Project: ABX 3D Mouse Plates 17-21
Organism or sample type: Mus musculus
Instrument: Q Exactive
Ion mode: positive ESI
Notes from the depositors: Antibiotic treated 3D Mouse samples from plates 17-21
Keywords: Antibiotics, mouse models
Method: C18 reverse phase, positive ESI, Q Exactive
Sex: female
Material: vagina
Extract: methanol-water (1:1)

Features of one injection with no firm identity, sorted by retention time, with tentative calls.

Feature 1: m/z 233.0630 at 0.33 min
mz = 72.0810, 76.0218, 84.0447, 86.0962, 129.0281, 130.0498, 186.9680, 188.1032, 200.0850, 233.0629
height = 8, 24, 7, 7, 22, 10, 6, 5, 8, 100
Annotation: By mass alone: 130.0498 C5H8NO3+, 84.0447 C4H6NO+.

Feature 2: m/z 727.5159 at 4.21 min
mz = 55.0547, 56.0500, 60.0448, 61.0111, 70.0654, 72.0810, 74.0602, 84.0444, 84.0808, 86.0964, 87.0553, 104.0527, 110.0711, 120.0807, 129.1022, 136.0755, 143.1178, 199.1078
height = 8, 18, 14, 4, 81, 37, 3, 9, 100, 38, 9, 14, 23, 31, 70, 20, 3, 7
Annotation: By mass alone: 136.0755 C8H10NO+, 129.1022 C6H13N2O+, 120.0807 C8H10N+, 110.0711 C5H8N3+, 87.0553 C3H7N2O+, 86.0964 C5H12N+, 84.0808 C5H10N+, 84.0444 C4H6NO+, 72.0810 C4H10N+, 70.0654 C4H8N+, 60.0448 C2H6NO+, 56.0500 C3H6N+, 55.0547 C4H7+.

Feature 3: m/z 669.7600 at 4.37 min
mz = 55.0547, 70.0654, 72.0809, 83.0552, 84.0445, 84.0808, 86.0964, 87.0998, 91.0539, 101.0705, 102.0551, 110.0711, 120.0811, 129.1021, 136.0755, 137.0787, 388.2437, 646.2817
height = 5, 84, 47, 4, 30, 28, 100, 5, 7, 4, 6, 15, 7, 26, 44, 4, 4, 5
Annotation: By mass alone: 136.0755 C8H10NO+, 129.1021 C6H13N2O+, 120.0811 C8H10N+, 110.0711 C5H8N3+, 102.0551 C4H8NO2+, 91.0539 C7H7+, 86.0964 C5H12N+, 84.0808 C5H10N+, 84.0445 C4H6NO+, 72.0809 C4H10N+, 70.0654 C4H8N+.

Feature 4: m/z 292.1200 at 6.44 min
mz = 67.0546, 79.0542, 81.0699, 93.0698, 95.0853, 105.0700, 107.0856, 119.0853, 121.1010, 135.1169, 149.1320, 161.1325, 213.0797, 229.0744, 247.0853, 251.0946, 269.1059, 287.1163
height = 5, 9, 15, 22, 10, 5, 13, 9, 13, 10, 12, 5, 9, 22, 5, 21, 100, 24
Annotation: By mass alone: 149.1320 C11H17+, 135.1169 C10H15+, 121.1010 C9H13+, 119.0853 C9H11+, 107.0856 C8H11+, 105.0700 C8H9+, 95.0853 C7H11+, 93.0698 C7H9+, 81.0699 C6H9+, 79.0542 C6H7+, 67.0546 C5H7+.

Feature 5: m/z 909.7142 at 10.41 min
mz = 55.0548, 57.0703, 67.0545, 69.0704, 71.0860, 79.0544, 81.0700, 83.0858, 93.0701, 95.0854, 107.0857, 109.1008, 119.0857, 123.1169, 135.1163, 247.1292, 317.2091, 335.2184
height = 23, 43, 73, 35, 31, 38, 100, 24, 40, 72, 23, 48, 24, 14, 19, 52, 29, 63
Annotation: By mass alone: 135.1163 C10H15+, 123.1169 C9H15+, 119.0857 C9H11+, 109.1008 C8H13+, 107.0857 C8H11+, 95.0854 C7H11+, 93.0701 C7H9+, 83.0858 C6H11+, 81.0700 C6H9+, 79.0544 C6H7+, 71.0860 C5H11+, 69.0704 C5H9+, 67.0545 C5H7+, 57.0703 C4H9+, 55.0548 C4H7+.
